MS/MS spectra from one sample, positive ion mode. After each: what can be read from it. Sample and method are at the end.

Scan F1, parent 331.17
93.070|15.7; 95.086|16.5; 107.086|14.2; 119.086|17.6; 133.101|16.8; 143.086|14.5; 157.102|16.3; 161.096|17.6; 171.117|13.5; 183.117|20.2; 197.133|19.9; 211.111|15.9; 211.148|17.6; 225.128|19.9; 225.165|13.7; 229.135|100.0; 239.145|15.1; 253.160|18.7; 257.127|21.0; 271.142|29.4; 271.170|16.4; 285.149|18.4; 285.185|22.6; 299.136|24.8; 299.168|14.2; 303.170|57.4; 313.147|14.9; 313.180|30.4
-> Fragments with one fitting formula: 143.086 C11H11+, 133.101 C10H13+, 119.086 C9H11+, 95.086 C7H11+, 93.070 C7H9+. RT = 522 s

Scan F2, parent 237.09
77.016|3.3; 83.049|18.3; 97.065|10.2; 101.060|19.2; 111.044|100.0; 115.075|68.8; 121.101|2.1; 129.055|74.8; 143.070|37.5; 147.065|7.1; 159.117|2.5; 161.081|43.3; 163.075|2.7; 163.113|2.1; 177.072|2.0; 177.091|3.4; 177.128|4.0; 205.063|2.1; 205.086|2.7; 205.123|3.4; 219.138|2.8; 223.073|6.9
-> Fragments with one fitting formula: 161.081 C7H13O4+, 143.070 C7H11O3+, 129.055 C6H9O3+, 115.075 C6H11O2+, 111.044 C6H7O2+. RT = 523 s

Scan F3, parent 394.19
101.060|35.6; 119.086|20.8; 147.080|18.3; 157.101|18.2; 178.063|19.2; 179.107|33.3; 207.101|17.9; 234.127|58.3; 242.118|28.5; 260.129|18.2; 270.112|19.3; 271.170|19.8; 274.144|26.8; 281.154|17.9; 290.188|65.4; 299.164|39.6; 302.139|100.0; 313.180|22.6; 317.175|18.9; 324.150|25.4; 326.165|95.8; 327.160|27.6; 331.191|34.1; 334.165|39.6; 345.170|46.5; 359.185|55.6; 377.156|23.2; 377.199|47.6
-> Fragments with one fitting formula: 157.101 C12H13+, 147.080 C10H11O+, 119.086 C9H11+, 101.060 C5H9O2+. RT = 524 s

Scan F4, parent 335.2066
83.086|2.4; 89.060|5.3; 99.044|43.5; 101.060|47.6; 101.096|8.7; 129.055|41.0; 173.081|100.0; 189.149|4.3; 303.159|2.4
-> Fragments with one fitting formula: 173.081 C8H13O4+, 129.055 C6H9O3+, 101.096 C6H13O+, 101.060 C5H9O2+, 99.044 C5H7O2+. RT = 524 s

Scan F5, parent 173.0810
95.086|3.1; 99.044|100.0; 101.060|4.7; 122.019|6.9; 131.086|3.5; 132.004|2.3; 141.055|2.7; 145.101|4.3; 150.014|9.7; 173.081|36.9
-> Fragments with one fitting formula: 99.044 C5H7O2+. RT = 524 s

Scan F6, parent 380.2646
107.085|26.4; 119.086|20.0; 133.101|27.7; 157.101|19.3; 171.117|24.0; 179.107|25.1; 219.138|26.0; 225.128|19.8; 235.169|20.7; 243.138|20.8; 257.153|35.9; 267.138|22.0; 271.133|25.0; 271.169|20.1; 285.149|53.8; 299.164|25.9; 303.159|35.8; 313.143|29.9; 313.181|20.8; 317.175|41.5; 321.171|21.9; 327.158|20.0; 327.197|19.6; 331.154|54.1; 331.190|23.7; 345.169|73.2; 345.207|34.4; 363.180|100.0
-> Fragments with one fitting formula: 171.117 C13H15+, 157.101 C12H13+, 133.101 C10H13+, 119.086 C9H11+, 107.085 C8H11+. RT = 524 s

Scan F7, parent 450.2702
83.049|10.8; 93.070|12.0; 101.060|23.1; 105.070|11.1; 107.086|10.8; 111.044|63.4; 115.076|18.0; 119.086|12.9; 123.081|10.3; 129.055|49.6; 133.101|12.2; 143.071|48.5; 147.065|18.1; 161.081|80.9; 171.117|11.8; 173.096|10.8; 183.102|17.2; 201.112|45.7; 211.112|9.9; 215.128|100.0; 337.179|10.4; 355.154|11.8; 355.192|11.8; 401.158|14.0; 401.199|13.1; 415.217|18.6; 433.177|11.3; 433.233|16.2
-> Fragments with one fitting formula: 161.081 C7H13O4+, 143.071 C7H11O3+, 129.055 C6H9O3+, 111.044 C6H7O2+, 101.060 C5H9O2+. RT = 526 s

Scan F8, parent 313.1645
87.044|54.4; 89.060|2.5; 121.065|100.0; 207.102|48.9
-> Fragments with one fitting formula: 121.065 C8H9O+, 87.044 C4H7O2+. RT = 528 s

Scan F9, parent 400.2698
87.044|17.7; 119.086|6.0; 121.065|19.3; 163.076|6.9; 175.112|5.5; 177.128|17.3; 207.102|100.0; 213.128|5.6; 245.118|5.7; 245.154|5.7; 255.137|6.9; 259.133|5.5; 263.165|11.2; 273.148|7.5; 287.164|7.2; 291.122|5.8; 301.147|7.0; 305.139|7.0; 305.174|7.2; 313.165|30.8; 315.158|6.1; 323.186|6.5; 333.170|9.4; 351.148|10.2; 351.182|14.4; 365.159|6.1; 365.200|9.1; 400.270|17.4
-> Fragments with one fitting formula: 121.065 C8H9O+, 119.086 C9H11+, 87.044 C4H7O2+. RT = 529 s

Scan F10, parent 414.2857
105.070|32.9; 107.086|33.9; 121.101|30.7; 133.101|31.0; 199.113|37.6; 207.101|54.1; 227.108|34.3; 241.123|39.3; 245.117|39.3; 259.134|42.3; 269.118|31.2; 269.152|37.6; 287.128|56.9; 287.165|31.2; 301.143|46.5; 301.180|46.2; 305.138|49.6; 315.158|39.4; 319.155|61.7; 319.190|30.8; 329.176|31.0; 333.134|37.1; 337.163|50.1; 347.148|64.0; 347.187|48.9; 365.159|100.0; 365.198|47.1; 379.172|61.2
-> Fragments with one fitting formula: 133.101 C10H13+, 121.101 C9H13+, 107.086 C8H11+, 105.070 C8H9+. RT = 530 s

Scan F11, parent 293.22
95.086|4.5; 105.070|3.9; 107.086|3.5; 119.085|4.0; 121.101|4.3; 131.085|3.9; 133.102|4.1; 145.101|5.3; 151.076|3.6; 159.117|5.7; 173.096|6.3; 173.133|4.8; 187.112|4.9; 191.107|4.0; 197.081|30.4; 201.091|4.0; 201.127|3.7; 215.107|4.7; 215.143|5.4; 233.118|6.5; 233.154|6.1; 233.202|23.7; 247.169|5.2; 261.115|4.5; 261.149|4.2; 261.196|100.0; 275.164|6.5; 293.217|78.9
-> No confident match or formula. RT = 536 s

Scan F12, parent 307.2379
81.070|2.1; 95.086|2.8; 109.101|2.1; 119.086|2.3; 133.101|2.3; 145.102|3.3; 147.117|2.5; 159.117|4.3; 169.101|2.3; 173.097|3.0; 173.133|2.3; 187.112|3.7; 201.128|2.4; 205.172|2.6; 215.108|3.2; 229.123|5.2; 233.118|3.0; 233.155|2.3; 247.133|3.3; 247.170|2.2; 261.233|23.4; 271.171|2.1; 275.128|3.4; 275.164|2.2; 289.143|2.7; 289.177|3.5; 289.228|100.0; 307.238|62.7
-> Unknown. RT = 540 s

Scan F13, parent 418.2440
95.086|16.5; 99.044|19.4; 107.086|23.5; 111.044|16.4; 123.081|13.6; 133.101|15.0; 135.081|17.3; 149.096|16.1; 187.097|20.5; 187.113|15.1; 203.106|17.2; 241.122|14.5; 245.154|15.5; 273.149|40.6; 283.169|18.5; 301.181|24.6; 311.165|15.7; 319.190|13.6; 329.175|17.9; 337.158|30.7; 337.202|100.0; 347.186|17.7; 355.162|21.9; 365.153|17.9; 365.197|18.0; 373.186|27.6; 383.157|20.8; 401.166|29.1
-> Fragments with one fitting formula: 135.081 C9H11O+, 111.044 C6H7O2+, 107.086 C8H11+, 99.044 C5H7O2+, 95.086 C7H11+. RT = 541 s

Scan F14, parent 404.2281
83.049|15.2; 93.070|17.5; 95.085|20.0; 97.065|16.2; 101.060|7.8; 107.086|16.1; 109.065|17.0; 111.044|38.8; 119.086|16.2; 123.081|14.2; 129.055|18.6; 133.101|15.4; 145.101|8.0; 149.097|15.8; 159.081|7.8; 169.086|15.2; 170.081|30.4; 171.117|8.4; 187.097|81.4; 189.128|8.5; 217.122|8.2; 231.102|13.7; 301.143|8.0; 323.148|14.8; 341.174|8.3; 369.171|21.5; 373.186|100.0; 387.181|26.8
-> Fragments with one fitting formula: 129.055 C6H9O3+, 111.044 C6H7O2+, 109.065 C7H9O+, 95.085 C7H11+, 93.070 C7H9+. RT = 541 s

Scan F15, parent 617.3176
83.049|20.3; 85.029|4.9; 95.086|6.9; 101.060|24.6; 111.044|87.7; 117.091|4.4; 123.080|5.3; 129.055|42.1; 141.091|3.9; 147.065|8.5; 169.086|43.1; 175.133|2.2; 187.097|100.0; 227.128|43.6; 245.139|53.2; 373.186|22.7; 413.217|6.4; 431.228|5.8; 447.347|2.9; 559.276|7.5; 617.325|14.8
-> Fragments with one fitting formula: 147.065 C6H11O4+, 129.055 C6H9O3+, 111.044 C6H7O2+, 101.060 C5H9O2+, 83.049 C5H7O+. RT = 542 s

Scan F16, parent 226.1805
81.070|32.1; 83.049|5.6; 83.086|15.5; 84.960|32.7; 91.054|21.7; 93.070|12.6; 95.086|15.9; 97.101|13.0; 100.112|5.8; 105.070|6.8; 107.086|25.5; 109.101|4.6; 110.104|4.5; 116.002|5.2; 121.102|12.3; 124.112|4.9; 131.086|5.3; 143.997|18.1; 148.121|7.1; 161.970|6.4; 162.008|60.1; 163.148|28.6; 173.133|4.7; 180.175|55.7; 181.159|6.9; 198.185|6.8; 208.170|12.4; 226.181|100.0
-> Fragments with one fitting formula: 163.148 C12H19+, 107.086 C8H11+, 95.086 C7H11+, 83.086 C6H11+, 81.070 C6H9+. RT = 547 s

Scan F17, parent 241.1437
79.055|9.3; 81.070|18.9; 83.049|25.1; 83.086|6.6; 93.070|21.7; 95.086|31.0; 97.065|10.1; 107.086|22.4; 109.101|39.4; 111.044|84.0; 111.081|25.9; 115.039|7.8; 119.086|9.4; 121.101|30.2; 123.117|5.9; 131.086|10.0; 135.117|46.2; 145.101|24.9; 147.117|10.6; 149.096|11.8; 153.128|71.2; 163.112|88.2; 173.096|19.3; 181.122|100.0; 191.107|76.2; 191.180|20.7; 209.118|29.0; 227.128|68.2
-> Fragments with one fitting formula: 163.112 C11H15O+, 153.128 C10H17O+, 135.117 C10H15+, 111.044 C6H7O2+, 109.101 C8H13+. RT = 548 s

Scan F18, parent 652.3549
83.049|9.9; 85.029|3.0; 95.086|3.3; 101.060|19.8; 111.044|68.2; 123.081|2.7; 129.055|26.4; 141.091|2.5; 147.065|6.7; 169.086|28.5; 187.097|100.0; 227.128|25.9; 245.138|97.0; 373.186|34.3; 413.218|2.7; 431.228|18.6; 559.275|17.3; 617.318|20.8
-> Fragments with one fitting formula: 147.065 C6H11O4+, 129.055 C6H9O3+, 111.044 C6H7O2+, 101.060 C5H9O2+, 83.049 C5H7O+. RT = 548 s

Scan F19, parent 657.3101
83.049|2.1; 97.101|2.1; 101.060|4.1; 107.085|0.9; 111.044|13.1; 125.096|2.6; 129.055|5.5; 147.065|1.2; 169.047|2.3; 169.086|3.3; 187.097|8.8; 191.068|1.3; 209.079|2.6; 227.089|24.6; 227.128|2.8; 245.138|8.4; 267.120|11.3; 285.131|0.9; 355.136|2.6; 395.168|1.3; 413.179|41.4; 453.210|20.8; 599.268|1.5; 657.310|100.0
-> Fragments with one fitting formula: 129.055 C6H9O3+, 125.096 C8H13O+, 111.044 C6H7O2+, 101.060 C5H9O2+, 83.049 C5H7O+. RT = 548 s

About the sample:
Source given for the study: environmental samples
Instrument: Q Exactive
Preparation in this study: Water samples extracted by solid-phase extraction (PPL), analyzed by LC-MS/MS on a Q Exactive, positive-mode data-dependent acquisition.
Extract: solid-phase extraction (PPL)
Setting: coral reef, Moorea
Material: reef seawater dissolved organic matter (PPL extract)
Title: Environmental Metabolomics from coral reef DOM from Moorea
